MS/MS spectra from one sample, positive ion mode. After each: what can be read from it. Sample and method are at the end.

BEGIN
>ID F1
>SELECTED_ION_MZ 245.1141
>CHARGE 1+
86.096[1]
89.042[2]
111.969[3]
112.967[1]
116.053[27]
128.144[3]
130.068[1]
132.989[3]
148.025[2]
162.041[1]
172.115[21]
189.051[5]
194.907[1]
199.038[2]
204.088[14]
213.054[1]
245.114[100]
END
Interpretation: Ion formula probably C11H21N2S2+. Retention 5.6 min.
Annotated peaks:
  m/z 89.042 C4H9S+ (loss of C7H12N2S)
  m/z 116.053 C5H10NS+ (loss of C6H11NS)
  m/z 128.144 C8H18N+ (loss of C3H3NS2)
  m/z 132.989 C3H5N2S2+ (loss of C8H16)
  m/z 148.025 C5H10NS2+ (loss of C6H11N)
  m/z 172.115 C9H18NS+ (loss of C2H3NS)
  m/z 189.051 C7H13N2S2+ (loss of C4H8)
  m/z 204.088 C9H18NS2+ (loss of C2H3N)
  m/z 245.114 C11H21N2S2+ (precursor)

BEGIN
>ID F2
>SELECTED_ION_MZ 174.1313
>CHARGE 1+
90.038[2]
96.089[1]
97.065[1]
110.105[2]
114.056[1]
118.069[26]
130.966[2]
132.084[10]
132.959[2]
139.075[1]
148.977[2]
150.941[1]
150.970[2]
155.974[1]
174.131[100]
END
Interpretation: Ion formula probably C9H20NS+. The call may need more than this one scan. Retention 2.0 min.
Annotated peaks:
  m/z 90.038 C3H8NS+ (loss of C6H12)
  m/z 118.069 C5H12NS+ (loss of C4H8)
  m/z 132.084 C6H14NS+ (loss of C3H6)
  m/z 174.131 C9H20NS+ (precursor)

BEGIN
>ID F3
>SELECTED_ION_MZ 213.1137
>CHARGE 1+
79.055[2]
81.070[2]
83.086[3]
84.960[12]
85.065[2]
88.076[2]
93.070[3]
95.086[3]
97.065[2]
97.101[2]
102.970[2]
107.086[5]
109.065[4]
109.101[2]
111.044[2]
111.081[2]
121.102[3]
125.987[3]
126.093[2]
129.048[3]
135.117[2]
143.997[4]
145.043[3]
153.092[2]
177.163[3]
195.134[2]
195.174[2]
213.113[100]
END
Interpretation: Losses from the precursor: C5H8O4 to 81.070. By mass alone: 153.092 C9H13O2+, 135.117 C10H15+, 121.102 C9H13+, 111.081 C7H11O+, 111.044 C6H7O2+, 109.101 C8H13+, 109.065 C7H9O+, 107.086 C8H11+, 97.101 C7H13+, 97.065 C6H9O+, 95.086 C7H11+, 93.070 C7H9+, 85.065 C5H9O+, 83.086 C6H11+, 81.070 C6H9+, 79.055 C6H7+. Retention 3.3 min.

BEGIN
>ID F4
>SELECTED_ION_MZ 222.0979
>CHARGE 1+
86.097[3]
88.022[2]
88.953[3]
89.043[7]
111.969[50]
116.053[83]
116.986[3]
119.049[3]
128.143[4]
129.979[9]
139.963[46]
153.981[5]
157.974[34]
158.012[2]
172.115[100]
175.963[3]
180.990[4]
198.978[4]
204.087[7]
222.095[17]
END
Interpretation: [M+H]+ of C9H19NOS2; best candidate, uncertain: hydroxy N,N-dibutylcarbamodithioate, CCCCN(CCCC)C(=S)SO. Retention 2.7 min.
Possible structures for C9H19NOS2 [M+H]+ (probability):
  hydroxy N,N-dibutylcarbamodithioate, CCCCN(CCCC)C(=S)SO 57%
  other 43%
Annotated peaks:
  m/z 89.043 C4H9S+ (loss of C5H11NOS)
  m/z 116.053 C5H10NS+ (loss of C4H10OS)
  m/z 172.115 C9H18NS+ (loss of H2OS)
  m/z 204.087 C9H18NS2+ (loss of H2O)

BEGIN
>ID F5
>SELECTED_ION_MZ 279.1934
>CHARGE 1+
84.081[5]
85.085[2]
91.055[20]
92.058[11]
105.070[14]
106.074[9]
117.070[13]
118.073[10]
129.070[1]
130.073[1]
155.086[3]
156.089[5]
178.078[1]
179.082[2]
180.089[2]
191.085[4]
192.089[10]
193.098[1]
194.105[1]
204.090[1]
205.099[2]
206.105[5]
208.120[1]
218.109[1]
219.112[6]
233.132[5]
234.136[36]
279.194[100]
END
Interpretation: Ion formula probably C20H24N+. The selected precursor is its M+1 isotope peak. Retention 4.8 min.

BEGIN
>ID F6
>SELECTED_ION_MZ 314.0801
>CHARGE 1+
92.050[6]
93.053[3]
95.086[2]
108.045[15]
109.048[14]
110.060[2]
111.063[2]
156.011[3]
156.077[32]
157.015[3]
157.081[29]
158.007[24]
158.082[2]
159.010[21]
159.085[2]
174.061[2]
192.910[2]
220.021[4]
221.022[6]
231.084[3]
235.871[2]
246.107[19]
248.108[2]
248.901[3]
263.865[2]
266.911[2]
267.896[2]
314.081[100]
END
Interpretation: By mass alone: 156.077 C6H10N3O2+, 110.060 C6H8NO+, 108.045 C6H6NO+, 95.086 C7H11+, 92.050 C6H6N+. Retention 4.4 min.

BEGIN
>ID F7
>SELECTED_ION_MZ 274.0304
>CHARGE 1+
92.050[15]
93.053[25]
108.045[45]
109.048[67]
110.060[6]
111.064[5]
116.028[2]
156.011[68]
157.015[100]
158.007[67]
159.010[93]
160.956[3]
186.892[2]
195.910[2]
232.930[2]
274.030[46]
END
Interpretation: No confident match or formula. Retention 3.4 min.

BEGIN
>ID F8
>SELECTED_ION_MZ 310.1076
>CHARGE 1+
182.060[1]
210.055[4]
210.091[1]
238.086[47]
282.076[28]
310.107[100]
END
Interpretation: Ion formula probably C18H16NO4+. Retention 3.1 min.
Annotated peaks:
  m/z 210.055 C13H8NO2+ (loss of C5H8O2)
  m/z 238.086 C15H12NO2+ (loss of C3H4O2)
  m/z 282.076 C16H12NO4+ (loss of C2H4)
  m/z 310.107 C18H16NO4+ (precursor)

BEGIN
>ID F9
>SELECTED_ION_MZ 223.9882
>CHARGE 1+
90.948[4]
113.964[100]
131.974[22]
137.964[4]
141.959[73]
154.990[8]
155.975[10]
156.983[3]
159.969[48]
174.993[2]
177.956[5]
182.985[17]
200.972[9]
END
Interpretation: Likely inorganic or metal-containing ion. Retention 5.6 min.

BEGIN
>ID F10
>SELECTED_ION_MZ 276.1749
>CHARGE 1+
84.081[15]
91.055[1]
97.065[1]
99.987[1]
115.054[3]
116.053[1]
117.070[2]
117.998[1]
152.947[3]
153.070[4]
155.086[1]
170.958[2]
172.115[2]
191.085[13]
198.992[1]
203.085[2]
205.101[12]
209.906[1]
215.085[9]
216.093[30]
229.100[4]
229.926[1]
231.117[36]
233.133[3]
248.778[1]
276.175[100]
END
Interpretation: Likely cyclobenzaprine, CN(C)CCC=C1c2ccccc2C=Cc2ccccc21 (C20H21N, [M+H]+). Retention 4.7 min.
Possible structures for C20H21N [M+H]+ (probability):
  cyclobenzaprine, CN(C)CCC=C1c2ccccc2C=Cc2ccccc21 74%
  other 26%
Annotated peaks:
  m/z 84.081 C5H10N+ (loss of C15H12)
  m/z 115.054 C9H7+ (loss of C11H15N)
  m/z 117.070 C9H9+ (loss of C11H13N)
  m/z 153.070 C12H9+ (loss of C8H13N)
  m/z 191.085 C15H11+ (loss of C5H11N)
  m/z 203.085 C16H11+ (loss of C4H11N)
  m/z 205.101 C16H13+ (loss of C4H9N)
  m/z 216.093 C17H12+•
  m/z 231.117 C18H15+ (loss of C2H7N)
  m/z 233.133 C18H17+ (loss of C2H5N)
  m/z 276.175 C20H22N+ (precursor)

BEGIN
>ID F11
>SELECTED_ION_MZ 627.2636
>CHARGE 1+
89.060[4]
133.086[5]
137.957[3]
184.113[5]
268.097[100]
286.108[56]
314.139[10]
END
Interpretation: Ranked ion formulas (unconfirmed): C29H40N4NaO10+ (94% of fragment height). Retention 5.6 min.

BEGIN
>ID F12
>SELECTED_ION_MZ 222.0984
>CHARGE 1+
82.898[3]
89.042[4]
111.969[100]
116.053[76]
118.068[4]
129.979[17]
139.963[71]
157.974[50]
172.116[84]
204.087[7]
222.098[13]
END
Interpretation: Ion formula C9H20NOS2+; adduct and structure open. Much of the strong signal is not assigned to this ion. Retention 3.3 min.

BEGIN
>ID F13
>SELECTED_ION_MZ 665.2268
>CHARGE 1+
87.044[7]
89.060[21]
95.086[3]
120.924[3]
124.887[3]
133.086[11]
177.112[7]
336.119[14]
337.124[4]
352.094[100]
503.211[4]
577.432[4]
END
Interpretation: Ion formula probably C36H38KN2O8+. This ion alone may not settle the call. Retention 5.6 min.
Annotated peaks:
  m/z 87.044 C4H7O2+
  m/z 352.094 C15H21KO7+•

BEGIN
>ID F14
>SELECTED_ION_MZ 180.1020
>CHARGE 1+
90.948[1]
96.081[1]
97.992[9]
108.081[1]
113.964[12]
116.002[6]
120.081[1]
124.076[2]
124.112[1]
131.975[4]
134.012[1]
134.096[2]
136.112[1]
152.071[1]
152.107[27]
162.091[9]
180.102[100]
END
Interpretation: Ion C10H14NO2+, likely [M+H]+ of C10H13NO2; structure open. Retention 3.1 min.
Annotated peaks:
  m/z 108.081 C7H10N+ (loss of C3H4O2)
  m/z 124.076 C7H10NO+ (loss of C3H4O)
  m/z 134.096 C9H12N+ (loss of CH2O2)
  m/z 136.112 C9H14N+ (loss of CO2)
  m/z 152.107 C9H14NO+ (loss of CO)
  m/z 162.091 C10H12NO+ (loss of H2O)
  m/z 180.102 C10H14NO2+ (precursor)

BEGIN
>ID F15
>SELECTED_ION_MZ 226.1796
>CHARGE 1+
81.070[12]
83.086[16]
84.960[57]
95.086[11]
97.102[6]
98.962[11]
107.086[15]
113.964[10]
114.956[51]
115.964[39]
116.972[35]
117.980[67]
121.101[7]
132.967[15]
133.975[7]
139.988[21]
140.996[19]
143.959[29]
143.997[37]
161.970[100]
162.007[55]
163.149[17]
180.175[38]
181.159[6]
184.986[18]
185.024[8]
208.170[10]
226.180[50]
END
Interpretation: Ion formula probably C13H24NO2+. This scan alone may not settle the call. Much of the strong signal is not assigned to this ion. Retention 4.8 min.

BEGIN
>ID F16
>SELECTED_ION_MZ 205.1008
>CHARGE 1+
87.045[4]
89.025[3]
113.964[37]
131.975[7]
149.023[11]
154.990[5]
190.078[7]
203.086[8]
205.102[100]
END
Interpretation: Ion formula C16H13+; adduct and structure open. May be an in-source fragment. Retention 4.8 min.

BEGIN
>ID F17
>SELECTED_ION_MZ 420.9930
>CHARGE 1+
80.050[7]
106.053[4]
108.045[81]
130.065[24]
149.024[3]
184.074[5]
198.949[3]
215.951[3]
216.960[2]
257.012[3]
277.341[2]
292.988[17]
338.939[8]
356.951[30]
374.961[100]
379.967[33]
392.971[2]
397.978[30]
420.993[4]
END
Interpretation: By mass alone: 130.065 C9H8N+, 108.045 C6H6NO+. Often a marker: 130.065 (indole methylene); isomers are possible. Retention 3.8 min.

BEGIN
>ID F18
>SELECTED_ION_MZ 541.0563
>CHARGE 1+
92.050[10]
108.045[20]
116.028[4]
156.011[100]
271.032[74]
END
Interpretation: Possibly a dimer of the ion at 271.032. By mass alone: 108.045 C6H6NO+, 92.050 C6H6N+. Retention 3.4 min.

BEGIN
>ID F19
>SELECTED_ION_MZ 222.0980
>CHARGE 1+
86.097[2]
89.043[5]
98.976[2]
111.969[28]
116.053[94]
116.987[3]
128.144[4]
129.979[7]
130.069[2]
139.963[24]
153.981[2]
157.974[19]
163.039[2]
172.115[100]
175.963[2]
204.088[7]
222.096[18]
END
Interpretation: [M+H]+ of C9H19NOS2; best candidate, uncertain: hydroxy N,N-dibutylcarbamodithioate, CCCCN(CCCC)C(=S)SO. Retention 2.2 min.
Possible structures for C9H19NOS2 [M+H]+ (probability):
  hydroxy N,N-dibutylcarbamodithioate, CCCCN(CCCC)C(=S)SO 53%
  other 47%
Annotated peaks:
  m/z 89.043 C4H9S+ (loss of C5H11NOS)
  m/z 116.053 C5H10NS+ (loss of C4H10OS)
  m/z 128.144 C8H18N+ (loss of CH2OS2)
  m/z 172.115 C9H18NS+ (loss of H2OS)
  m/z 204.088 C9H18NS2+ (loss of H2O)

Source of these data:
Acquired on: Q Exactive
Preparation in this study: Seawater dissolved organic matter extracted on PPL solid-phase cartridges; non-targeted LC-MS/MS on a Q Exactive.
Run type: pooled QC
Title: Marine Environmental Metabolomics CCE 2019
